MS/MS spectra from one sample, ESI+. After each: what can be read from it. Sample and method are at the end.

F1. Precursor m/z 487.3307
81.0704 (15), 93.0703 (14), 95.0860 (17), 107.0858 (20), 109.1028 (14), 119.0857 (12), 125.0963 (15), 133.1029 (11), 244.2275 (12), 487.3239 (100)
Small ions: 125.0963 C8H13O+, 107.0858 C8H11+, 95.0860 C7H11+, 93.0703 C7H9+, 81.0704 C6H9+. RT = 295 s

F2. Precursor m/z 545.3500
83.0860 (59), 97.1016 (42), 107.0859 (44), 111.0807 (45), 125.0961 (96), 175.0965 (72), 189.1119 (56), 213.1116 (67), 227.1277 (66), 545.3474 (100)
Small ions: 111.0807 C7H11O+, 107.0859 C8H11+, 97.1016 C7H13+, 83.0860 C6H11+. RT = 266 s

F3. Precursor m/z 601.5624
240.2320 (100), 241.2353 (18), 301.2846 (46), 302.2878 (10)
Best ion formula, uncertain: C34H73N4O4+. RT = 268 s.
Possible structures for C17H36N2O2 [2M+H]+ (probability): lauramidopropyl dimethylamine oxide, CCCCCCCCCCCC(=O)NCCC[N+](C)(C)[O-]: 30% | other: 70%

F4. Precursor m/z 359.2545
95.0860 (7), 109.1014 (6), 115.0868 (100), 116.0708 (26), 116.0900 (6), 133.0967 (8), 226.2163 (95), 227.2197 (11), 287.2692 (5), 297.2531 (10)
Formula candidates: C18H35N2O5+ (score 0.46, explains 88%). Small ions: 133.0967 C5H13N2O2+, 116.0708 C5H10NO2+, 115.0868 C5H11N2O+, 109.1014 C8H13+, 95.0860 C7H11+. RT = 280 s

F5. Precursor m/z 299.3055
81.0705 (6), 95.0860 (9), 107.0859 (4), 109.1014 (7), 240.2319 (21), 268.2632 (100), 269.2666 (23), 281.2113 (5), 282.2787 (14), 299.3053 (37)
Peaks explained: 282.2787 C18H36NO+, 268.2632 C17H34NO+, 240.2319 C15H30NO+, 109.1014 C8H13+, 95.0860 C7H11+, 81.0705 C6H9+. Ion C18H39N2O+, likely [M+H]+ of C18H38N2O; structure open. RT = 299 s.
Possible structures for C18H38N2O [M+H]+ (probability): N-[3-(methylamino)propyl]tetradecanamide, CCCCCCCCCCCCCC(=O)NCCCNC: 30% | N-(4-aminobutyl)tetradecanamide, CCCCCCCCCCCCCC(=O)NCCCCN: 4% | other: 66%

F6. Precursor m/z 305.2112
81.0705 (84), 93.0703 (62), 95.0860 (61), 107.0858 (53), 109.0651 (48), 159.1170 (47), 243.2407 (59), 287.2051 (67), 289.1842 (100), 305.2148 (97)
Small ions: 109.0651 C7H9O+, 107.0858 C8H11+, 95.0860 C7H11+, 93.0703 C7H9+, 81.0705 C6H9+. RT = 266 s

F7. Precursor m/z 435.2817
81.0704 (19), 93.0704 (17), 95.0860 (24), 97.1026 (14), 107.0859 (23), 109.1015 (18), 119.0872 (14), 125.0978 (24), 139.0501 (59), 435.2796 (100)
Small ions: 139.0501 C6H7N2O2+, 109.1015 C8H13+, 107.0859 C8H11+, 95.0860 C7H11+, 81.0704 C6H9+. RT = 270 s

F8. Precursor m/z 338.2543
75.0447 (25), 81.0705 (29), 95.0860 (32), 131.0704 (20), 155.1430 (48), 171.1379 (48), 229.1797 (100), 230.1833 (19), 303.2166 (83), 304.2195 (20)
Fragment formulas: 303.2166 C16H31O5+, 229.1797 C13H25O3+, 171.1379 C10H19O2+, 155.1430 C10H19O+, 95.0860 C7H11+, 81.0705 C6H9+. Tentatively [3-(2,3-dihydroxypropoxy)-2-hydroxypropyl] decanoate, CCCCCCCCCC(=O)OCC(O)COCC(O)CO (C16H32O6, [M+NH4]+). Likely class: Glycerolipids. RT = 273 s.
Possible structures for C16H32O6 [M+NH4]+ (probability): [3-(2,3-dihydroxypropoxy)-2-hydroxypropyl] decanoate, CCCCCCCCCC(=O)OCC(O)COCC(O)CO: 51% | [2-(2,3-dihydroxypropoxy)-3-hydroxypropyl] decanoate, CCCCCCCCCC(=O)OCC(CO)OCC(O)CO: 4% | other: 45%

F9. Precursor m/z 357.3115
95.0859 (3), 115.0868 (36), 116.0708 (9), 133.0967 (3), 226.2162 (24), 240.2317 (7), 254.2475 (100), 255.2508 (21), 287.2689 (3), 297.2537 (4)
Assigned ions: 254.2475 C16H32NO+, 115.0868 C5H11N2O+. Ion C20H41N2O3+, likely [M+H]+ of C20H40N2O3; structure open. Likely class: Carboxylic acids and derivatives. RT = 277 s.
Possible structures for C20H40N2O3 [M+H]+ (probability): carboxymethyl-dimethyl-[3-(tridecanoylamino)propyl]azanium, CCCCCCCCCCCCC(=O)NCCC[N+](C)(C)CC(=O)[O-]: 30% | 2,5-diaminopentanoic acid pentadecanoic acid, CCCCCCCCCCCCCCC(=O)NC(CCCN)C(=O)O: 22% | Lys-C14:0, CCCCCCCCCCCCCC(=O)NC(CCCCN)C(=O)O: 3% | other: 45%

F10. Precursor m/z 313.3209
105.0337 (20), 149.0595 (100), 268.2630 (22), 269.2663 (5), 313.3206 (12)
Best ion formula, uncertain: C19H41N2O+. Some main peaks are unassigned, so the spectrum may be mixed. RT = 300 s

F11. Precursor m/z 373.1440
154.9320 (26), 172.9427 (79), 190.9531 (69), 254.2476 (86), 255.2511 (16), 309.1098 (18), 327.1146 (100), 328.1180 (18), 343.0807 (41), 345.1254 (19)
No confident match or formula. RT = 284 s

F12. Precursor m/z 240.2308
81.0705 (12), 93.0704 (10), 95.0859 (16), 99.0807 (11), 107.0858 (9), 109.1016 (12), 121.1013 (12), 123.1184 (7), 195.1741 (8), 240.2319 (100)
Best ion formula, uncertain: C15H30NO+. RT = 291 s

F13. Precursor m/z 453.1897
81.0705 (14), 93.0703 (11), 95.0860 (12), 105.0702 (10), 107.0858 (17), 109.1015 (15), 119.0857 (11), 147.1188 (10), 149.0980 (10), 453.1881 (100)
Best ion formula, uncertain: C24H30NaO7+. The call may need more than this one scan. RT = 279 s

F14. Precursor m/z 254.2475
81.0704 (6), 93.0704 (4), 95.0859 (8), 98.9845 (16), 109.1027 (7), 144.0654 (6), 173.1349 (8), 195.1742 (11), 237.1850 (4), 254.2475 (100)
Best ion formula, uncertain: C16H32NO+. The call may need more than this one scan. RT = 285 s

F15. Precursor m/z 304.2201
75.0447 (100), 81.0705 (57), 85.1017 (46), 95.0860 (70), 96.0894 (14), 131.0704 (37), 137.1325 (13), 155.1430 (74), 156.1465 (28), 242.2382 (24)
Small ions: 95.0860 C7H11+, 85.1017 C6H13+, 81.0705 C6H9+, 75.0447 C3H7O2+. RT = 272 s

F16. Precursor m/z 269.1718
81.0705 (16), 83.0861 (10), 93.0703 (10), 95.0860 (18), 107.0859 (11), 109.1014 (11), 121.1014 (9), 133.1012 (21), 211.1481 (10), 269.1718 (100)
Tentatively the lipid MG 10:0 (C13H26O4, [M+Na]+). Another ion of the same compound would help confirm this. RT = 285 s

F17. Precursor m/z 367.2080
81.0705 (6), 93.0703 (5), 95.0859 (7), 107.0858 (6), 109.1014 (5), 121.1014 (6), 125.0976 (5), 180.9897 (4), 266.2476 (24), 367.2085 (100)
Ion formula C18H32NaO6+; adduct and structure open. Another ion of the same compound would help confirm this. RT = 291 s

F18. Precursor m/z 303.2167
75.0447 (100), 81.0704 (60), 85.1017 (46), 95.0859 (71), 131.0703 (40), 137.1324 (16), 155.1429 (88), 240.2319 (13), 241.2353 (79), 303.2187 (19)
Best ion formula, uncertain: C16H31O5+. RT = 272 s

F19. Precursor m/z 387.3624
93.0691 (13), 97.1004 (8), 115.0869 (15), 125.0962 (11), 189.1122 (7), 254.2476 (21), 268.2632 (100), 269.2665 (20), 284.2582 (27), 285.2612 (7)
Small ions: 125.0962 C8H13O+, 115.0869 C5H11N2O+. RT = 290 s

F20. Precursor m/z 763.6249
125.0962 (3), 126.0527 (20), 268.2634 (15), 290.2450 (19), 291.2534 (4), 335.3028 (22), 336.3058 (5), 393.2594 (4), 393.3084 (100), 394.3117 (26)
Best ion formula, uncertain: C42H84N4NaO6+. Likely class: Carboxylic acids and derivatives. RT = 293 s

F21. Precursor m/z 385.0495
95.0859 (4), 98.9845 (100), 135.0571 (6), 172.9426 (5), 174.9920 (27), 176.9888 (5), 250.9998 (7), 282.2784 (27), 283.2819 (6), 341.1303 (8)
Ion C12H25Cl3O5P+, likely [M+H]+ of C12H24Cl3O5P; structure open. RT = 300 s

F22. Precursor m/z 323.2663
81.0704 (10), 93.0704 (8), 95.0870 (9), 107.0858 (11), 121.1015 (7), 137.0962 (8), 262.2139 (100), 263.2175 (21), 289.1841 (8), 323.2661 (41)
Likely lauramidopropyl dimethylamine oxide, CCCCCCCCCCCC(=O)NCCC[N+](C)(C)[O-] or a close isomer (C17H36N2O2, [M+Na]+). Likely class: Fatty Acyls. Another ion of the same compound would help confirm this. RT = 267 s

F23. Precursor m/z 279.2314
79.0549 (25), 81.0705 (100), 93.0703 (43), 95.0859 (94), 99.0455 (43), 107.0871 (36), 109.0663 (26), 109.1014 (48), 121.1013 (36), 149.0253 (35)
Formula candidates: C18H31O2+ (score 0.47, explains 71%). Small ions: 121.1013 C9H13+, 109.1014 C8H13+, 95.0859 C7H11+, 93.0703 C7H9+, 81.0705 C6H9+. RT = 270 s

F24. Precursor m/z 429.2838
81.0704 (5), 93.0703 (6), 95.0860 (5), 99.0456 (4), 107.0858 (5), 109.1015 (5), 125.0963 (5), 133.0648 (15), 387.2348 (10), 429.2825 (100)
Small ions: 125.0963 C8H13O+, 107.0858 C8H11+, 95.0860 C7H11+, 93.0703 C7H9+, 81.0704 C6H9+. RT = 275 s

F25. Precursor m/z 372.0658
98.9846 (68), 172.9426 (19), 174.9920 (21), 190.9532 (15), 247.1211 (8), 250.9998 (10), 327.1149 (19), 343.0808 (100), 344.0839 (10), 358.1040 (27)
Unassigned. RT = 281 s

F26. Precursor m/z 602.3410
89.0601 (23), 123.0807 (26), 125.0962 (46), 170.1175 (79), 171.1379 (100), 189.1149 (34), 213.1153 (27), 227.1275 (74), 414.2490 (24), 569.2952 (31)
Small ions: 125.0962 C8H13O+, 123.0807 C8H11O+, 89.0601 C4H9O2+. Often a marker: 89.0601 (polyethylene glycol unit); isomers are possible. RT = 277 s

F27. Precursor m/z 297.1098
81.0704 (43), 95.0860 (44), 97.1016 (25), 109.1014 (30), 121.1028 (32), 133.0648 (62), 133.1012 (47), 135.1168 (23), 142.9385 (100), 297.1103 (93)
Best ion formula, uncertain: C16H18NaO4+. Another ion of the same compound would help confirm this. RT = 284 s

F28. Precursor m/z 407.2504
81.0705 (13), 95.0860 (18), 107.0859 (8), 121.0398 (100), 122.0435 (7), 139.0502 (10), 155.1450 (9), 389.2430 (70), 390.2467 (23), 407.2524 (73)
Small ions: 139.0502 C6H7N2O2+, 107.0859 C8H11+, 95.0860 C7H11+, 81.0705 C6H9+. RT = 287 s

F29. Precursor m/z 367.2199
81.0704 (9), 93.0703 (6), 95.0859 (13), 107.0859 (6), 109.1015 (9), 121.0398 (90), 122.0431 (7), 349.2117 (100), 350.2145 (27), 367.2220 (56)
Formula candidates: C17H32N2NaO5+ (score 0.10, explains 81%). Small ions: 109.1015 C8H13+, 107.0859 C8H11+, 95.0859 C7H11+, 93.0703 C7H9+, 81.0704 C6H9+. RT = 263 s

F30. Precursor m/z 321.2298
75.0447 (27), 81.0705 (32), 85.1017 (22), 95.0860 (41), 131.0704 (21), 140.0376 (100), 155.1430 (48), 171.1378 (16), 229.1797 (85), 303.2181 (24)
Formula candidates: C15H34N2O3P+ (score 0.65, explains 84%). If right, neutral C15H33N2O3P, [M+H]+. Small ions: 95.0860 C7H11+, 85.1017 C6H13+, 81.0705 C6H9+, 75.0447 C3H7O2+. RT = 273 s

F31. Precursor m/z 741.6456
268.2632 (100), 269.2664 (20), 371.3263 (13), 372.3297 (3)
Best ion formula, uncertain: C42H85N4O6+. RT = 292 s.
Possible structures for C21H42N2O3 [2M+H]+ (probability): Myristamidopropyl betaine, CCCCCCCCCCCCCC(=O)NCCC[N+](C)(C)CC(=O)[O-]: 30% | other: 70%

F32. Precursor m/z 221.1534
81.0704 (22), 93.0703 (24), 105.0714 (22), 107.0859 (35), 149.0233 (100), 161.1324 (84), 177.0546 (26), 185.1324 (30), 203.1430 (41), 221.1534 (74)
Ion C14H21O2+, likely [M+H]+ of C14H20O2; structure open. RT = 269 s

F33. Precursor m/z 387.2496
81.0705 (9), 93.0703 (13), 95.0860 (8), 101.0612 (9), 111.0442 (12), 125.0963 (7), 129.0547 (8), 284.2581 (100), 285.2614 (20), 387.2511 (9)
Formula candidates: C19H35N2O6+ (score 0.78, explains 73%). If right, neutral C19H34N2O6, [M+H]+. If C19H35N2O6+: assigned ions: 284.2581 C17H34NO2+, 111.0442 C6H7O2+, 93.0703 C7H9+, 81.0705 C6H9+. RT = 278 s

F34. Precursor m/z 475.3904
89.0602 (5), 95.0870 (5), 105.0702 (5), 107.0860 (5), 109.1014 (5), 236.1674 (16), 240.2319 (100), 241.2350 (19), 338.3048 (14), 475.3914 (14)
Formula candidates: C29H51N2O3+ (score 0.15, explains 71%). Small ions: 109.1014 C8H13+, 107.0860 C8H11+, 105.0702 C8H9+, 89.0602 C4H9O2+. RT = 291 s

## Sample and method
Organism listed for the study: Bike
Instrument: Q Exactive
Preparation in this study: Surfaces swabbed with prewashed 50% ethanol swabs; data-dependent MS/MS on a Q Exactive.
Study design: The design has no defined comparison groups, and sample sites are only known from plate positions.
Sample: setting: bike and helmet surfaces; extract: 50% ethanol swab; material: swab of bike, helmet or lock surface
Title: Wide MS Course Human Habitat Group 1
